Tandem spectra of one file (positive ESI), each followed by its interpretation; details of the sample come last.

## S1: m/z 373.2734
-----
105.0702 = 634 [C8H9+]
107.0852 = 925 [C8H11+]
109.0650 = 345 [C7H9O+]
109.1014 = 683 [C8H13+]
111.0808 = 323 [C7H11O+]
119.0848 = 999 [C9H11+]
125.0950 = 589 [C8H13O+]
131.0870 = 645
133.1006 = 546
141.0688 = 511 [C11H9+]
145.0995 = 449 [C11H13+]
153.0705 = 285 [C12H9+]
185.0956 = 417 [C13H13O+ (C11H24O2 lost)]
185.1473 = 315
-----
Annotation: Likely formula C24H36O3 ([M+H]+, ion C24H37O3+). It comes off at 11.8 min.

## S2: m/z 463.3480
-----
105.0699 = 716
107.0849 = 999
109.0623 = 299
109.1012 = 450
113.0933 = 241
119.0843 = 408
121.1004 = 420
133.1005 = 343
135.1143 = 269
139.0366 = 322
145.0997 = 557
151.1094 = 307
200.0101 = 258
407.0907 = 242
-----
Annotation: By mass alone: 109.1012 C8H13+, 105.0699 C8H9+. It comes off at 12.2 min.

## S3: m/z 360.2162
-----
105.0340 = 567 [C7H5O+]
105.0695 = 431 [C8H9+]
107.0853 = 644 [C8H11+]
110.0239 = 267 [C5H4NO2+]
117.0693 = 512 [C9H9+]
119.0841 = 999 [C9H11+]
127.0402 = 178
133.1013 = 376
145.1013 = 228 [C11H13+]
146.0939 = 221
162.0964 = 173
173.1308 = 210 [C13H17+ (C8H13NO4 lost)]
175.1442 = 260
232.1325 = 143 [C14H18NO2+ (C7H12O2 lost)]
-----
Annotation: Tentative composition C21H30NO4+. It comes off at 12.0 min.

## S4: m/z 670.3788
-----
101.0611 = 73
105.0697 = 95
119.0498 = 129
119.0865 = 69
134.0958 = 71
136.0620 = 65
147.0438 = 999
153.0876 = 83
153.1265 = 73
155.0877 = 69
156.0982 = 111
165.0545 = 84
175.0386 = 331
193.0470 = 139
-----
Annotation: By mass alone: 134.0958 C9H12N+, 105.0697 C8H9+. It comes off at 12.1 min.

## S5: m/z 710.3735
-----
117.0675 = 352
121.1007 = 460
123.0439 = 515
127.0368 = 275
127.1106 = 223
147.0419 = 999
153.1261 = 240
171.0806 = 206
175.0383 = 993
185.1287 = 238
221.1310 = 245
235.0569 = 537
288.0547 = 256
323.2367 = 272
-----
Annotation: Unassigned. It comes off at 11.7 min.

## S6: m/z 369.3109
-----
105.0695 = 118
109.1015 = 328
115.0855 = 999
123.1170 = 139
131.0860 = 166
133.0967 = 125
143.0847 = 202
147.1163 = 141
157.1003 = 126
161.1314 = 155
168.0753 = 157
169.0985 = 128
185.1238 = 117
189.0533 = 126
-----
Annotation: By mass alone: 147.1163 C11H15+, 131.0860 C10H11+, 123.1170 C9H15+, 115.0855 C5H11N2O+, 109.1015 C8H13+, 105.0695 C8H9+. Ranked ion formulas (unconfirmed): C21H41N2O3+ 0.46. It comes off at 12.1 min.

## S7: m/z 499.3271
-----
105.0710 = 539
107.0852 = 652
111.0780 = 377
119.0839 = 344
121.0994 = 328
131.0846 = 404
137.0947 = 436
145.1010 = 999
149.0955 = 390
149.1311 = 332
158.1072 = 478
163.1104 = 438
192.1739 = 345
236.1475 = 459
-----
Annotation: By mass alone: 145.1010 C11H13+, 107.0852 C8H11+. It comes off at 12.1 min.

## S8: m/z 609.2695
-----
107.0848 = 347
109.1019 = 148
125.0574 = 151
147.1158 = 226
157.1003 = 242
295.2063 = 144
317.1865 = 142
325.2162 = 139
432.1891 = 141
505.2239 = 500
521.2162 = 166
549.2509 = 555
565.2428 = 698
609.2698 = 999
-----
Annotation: By mass alone: 109.1019 C8H13+. It comes off at 11.9 min.

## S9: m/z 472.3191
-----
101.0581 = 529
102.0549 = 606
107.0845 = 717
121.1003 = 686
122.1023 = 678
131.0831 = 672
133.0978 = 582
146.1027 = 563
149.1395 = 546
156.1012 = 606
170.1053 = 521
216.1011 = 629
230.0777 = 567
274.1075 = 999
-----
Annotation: By mass alone: 149.1395 C5H17N4O+, 102.0549 C4H8NO2+. It comes off at 11.9 min.

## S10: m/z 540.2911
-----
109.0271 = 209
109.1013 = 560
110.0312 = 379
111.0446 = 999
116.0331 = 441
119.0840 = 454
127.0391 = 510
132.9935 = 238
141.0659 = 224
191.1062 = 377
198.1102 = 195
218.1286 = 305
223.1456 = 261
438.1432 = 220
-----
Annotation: By mass alone: 116.0331 C4H6NO3+, 111.0446 C6H7O2+, 109.1013 C8H13+. It comes off at 12.0 min.

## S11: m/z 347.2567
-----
101.0157 = 254
105.0698 = 999 [C8H9+]
107.0847 = 718 [C8H11+]
113.0984 = 266
119.0846 = 371 [C9H11+]
121.0995 = 469
128.0599 = 177
129.0712 = 340
135.0800 = 283 [C9H11O+]
137.0948 = 321 [C9H13O+]
141.0696 = 179 [C11H9+]
147.0820 = 352
149.0932 = 168
201.1286 = 364
-----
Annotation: Tentative composition C22H35O3+. It comes off at 12.2 min.

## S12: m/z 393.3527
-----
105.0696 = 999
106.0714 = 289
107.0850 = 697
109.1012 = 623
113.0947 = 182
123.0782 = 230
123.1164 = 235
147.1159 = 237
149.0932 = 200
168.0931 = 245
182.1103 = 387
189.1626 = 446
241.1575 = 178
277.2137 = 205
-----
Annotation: By mass alone: 123.1164 C9H15+, 109.1012 C8H13+, 107.0850 C8H11+, 105.0696 C8H9+. Ranked ion formulas (unconfirmed): C29H45+ 0.22. It comes off at 12.2 min.

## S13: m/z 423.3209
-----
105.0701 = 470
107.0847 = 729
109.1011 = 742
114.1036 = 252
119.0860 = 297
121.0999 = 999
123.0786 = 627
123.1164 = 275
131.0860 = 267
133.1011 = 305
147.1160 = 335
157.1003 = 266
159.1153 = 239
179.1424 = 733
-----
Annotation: Ranked ion formulas (unconfirmed): C24H43N2O4+ 0.62. If right, neutral C24H42N2O4, [M+H]+. Under C24H43N2O4+: peaks explained: 179.1424 C12H19O+, 159.1153 C12H15+, 157.1003 C12H13+, 147.1160 C11H15+, 131.0860 C10H11+, 123.1164 C9H15+, 123.0786 C8H11O+, 119.0860 C9H11+, 109.1011 C8H13+, 107.0847 C8H11+, 105.0701 C8H9+. It comes off at 12.0 min.

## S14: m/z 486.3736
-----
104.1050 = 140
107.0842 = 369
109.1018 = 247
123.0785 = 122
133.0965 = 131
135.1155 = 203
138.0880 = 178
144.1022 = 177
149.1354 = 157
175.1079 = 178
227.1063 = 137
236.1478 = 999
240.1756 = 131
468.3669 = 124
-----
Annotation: By mass alone: 144.1022 C7H14NO2+, 109.1018 C8H13+. It comes off at 12.2 min.

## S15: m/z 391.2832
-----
100.0482 = 318
105.0689 = 220 [C8H9+]
107.0856 = 999 [C8H11+]
123.0816 = 241
124.0878 = 181
127.0291 = 188
149.0214 = 273 [C8H5O3+]
149.1317 = 375 [C11H17+]
157.1004 = 191 [C12H13+]
163.1104 = 148 [C11H15O+]
165.0677 = 141
183.1184 = 144
195.1142 = 147
213.1461 = 175 [C12H21O3+ (C12H18O lost)]
-----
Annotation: Tentative composition C24H39O4+. The call may need more than this one scan. It comes off at 12.1 min.
Possible structures for C24H38O4 [M+H]+ (probability): Apocholic acid, CC(CCC(=O)O)C1CCC2=C3CCC4CC(O)CCC4(C)C3CC(O)C21C (0.17) | 3beta-Hydroxy-11-oxo-5beta-cholan-24-oic Acid, CC(CCC(=O)O)C1CCC2C3CCC4CC(O)CCC4(C)C3C(=O)CC12C (0.03) | CC(CCC(=O)O)C1CCC2C3CCC4CCCCC4(C)C3C(=O)C(O)C12C (0.03) | other (0.77)

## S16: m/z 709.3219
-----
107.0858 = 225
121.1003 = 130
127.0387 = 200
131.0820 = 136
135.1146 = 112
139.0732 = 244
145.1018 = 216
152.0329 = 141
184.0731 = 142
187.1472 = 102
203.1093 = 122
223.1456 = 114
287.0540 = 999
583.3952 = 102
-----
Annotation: By mass alone: 145.1018 C11H13+, 107.0858 C8H11+. It comes off at 11.6 min.

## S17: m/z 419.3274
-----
105.0682 = 739 [C8H9+]
107.0847 = 650 [C8H11+]
108.0457 = 304
109.1009 = 732 [C8H13+]
111.0788 = 364 [C7H11O+]
119.0842 = 514 [C9H11+]
121.0997 = 327
131.0845 = 519 [C10H11+]
133.1017 = 999
145.1015 = 329 [C11H13+]
159.1131 = 490
171.1162 = 493 [C13H15+]
174.0159 = 304
197.1331 = 333 [C15H17+]
-----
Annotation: Tentative composition C30H43O+. This ion alone may not settle the call. It comes off at 12.0 min.

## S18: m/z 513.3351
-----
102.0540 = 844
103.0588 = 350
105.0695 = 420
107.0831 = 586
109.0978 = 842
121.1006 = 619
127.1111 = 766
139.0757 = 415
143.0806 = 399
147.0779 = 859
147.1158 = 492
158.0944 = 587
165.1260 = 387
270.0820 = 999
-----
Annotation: By mass alone: 105.0695 C8H9+, 102.0540 C4H8NO2+. It comes off at 11.8 min.

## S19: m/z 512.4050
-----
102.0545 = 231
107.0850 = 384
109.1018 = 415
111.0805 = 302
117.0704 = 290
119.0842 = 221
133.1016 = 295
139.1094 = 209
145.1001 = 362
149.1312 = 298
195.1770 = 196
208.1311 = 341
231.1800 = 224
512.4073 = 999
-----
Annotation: By mass alone: 117.0704 C9H9+, 109.1018 C8H13+, 107.0850 C8H11+, 102.0545 C4H8NO2+. It comes off at 12.1 min.

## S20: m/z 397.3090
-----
105.0694 = 638 [C8H9+]
119.0851 = 880 [C9H11+]
121.1015 = 381
131.0843 = 301 [C10H11+]
133.1008 = 999
135.1144 = 405
142.0761 = 384
143.0853 = 434 [C11H11+]
145.1024 = 320
157.1008 = 487 [C12H13+]
159.1166 = 910 [C12H15+]
161.1318 = 483 [C12H17+]
171.1150 = 376 [C13H15+]
183.1152 = 312 [C14H15+]
-----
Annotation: Tentative composition C27H41O2+. It comes off at 11.9 min.

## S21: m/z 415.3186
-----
105.0695 = 999 [C8H9+]
107.0848 = 701 [C8H11+]
109.1008 = 506 [C8H13+]
119.0860 = 589 [C9H11+]
121.1013 = 729
125.0595 = 572 [C7H9O2+]
128.0638 = 538
131.0841 = 447 [C10H11+]
135.1167 = 440 [C10H15+]
136.1222 = 532
145.1014 = 480 [C11H13+]
159.1192 = 581
165.1224 = 507
175.1119 = 449 [C12H15O+]
-----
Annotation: Tentative composition C27H43O3+. It comes off at 12.0 min.

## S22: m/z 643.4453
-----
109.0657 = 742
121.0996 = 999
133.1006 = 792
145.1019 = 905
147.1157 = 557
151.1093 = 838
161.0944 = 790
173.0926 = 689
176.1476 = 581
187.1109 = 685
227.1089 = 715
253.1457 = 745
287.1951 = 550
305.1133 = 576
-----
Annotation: By mass alone: 109.0657 C7H9O+. It comes off at 12.2 min.

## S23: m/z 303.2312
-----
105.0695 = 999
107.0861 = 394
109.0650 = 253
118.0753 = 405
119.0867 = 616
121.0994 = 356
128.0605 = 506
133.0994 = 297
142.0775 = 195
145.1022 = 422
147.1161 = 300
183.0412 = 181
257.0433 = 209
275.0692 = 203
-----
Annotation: Ion formula C20H31O2+; adduct and structure open. It comes off at 12.2 min.

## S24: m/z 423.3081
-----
105.0696 = 509 [C8H9+]
107.0856 = 851 [C8H11+]
109.1014 = 945 [C8H13+]
119.0843 = 632 [C9H11+]
121.0999 = 690
122.1020 = 419
123.0796 = 999 [C8H11O+]
123.1164 = 562 [C9H15+]
133.1008 = 804
145.0998 = 521 [C11H13+]
147.1164 = 627 [C11H15+]
157.1002 = 513 [C12H13+]
159.1175 = 440 [C12H15+]
179.1434 = 665 [C12H19O+]
-----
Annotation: Tentative composition C25H43O5+. This ion alone may not settle the call. It comes off at 12.0 min.

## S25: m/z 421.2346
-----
105.0695 = 902 [C8H9+]
107.0847 = 999 [C8H11+]
111.1146 = 610
119.0840 = 943 [C9H11+]
121.1025 = 865
123.0247 = 394
127.0373 = 520 [C6H7O3+]
129.0686 = 605 [C10H9+]
137.0947 = 654 [C9H13O+]
157.1002 = 373 [C12H13+]
159.1147 = 388
173.1323 = 526 [C13H17+]
185.1333 = 462 [C14H17+]
320.9719 = 421
-----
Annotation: Tentative composition C22H38KO5+. This ion alone may not settle the call. It comes off at 11.6 min.

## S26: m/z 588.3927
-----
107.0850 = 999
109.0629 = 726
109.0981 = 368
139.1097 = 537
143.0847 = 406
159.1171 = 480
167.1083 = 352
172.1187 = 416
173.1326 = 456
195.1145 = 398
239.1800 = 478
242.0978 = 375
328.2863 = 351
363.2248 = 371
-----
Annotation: By mass alone: 173.1326 C13H17+, 159.1171 C12H15+, 107.0850 C8H11+. It comes off at 12.2 min.

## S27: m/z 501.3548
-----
104.0232 = 346
105.0697 = 875 [C8H9+]
107.0848 = 468 [C8H11+]
109.1012 = 406 [C8H13+]
111.1153 = 337 [C8H15+]
123.0804 = 567 [C8H11O+]
127.0376 = 402 [C6H7O3+]
133.0845 = 446
135.0809 = 396 [C9H11O+]
145.0979 = 999
147.1158 = 341 [C11H15+]
159.0779 = 363
240.1435 = 393
246.1378 = 338
-----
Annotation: Tentative composition C31H49O5+. It comes off at 12.2 min.

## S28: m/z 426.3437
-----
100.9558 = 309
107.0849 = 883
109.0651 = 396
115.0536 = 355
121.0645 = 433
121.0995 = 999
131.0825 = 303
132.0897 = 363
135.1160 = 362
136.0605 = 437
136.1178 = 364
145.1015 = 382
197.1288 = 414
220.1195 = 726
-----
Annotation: By mass alone: 145.1015 C11H13+, 115.0536 C9H7+. It comes off at 12.1 min.

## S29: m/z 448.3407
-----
105.0660 = 324
109.0650 = 282 [C7H9O+]
109.0999 = 247 [C8H13+]
110.0711 = 530
119.0842 = 999 [C9H11+]
121.1013 = 453
131.0851 = 396 [C10H11+]
133.1006 = 525
156.0923 = 407
157.1001 = 231 [C12H13+]
159.1172 = 450 [C12H15+]
161.1339 = 502
182.1038 = 286
251.1825 = 242
-----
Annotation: Tentative composition C27H46NO4+. It comes off at 12.2 min.

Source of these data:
Species: Oldenlandia diffusa
Mass spectrometer: 6545 Q-TOF LC/MS
Preparation in this study: 50% ethanol extract; LC-Q-TOF (Agilent 6545), positive ion mode, data-dependent acquisition.
Extract: 50% ethanol
Material: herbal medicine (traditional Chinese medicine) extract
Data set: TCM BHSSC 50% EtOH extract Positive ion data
Tags: TCM, 50% EtOH extract
Repository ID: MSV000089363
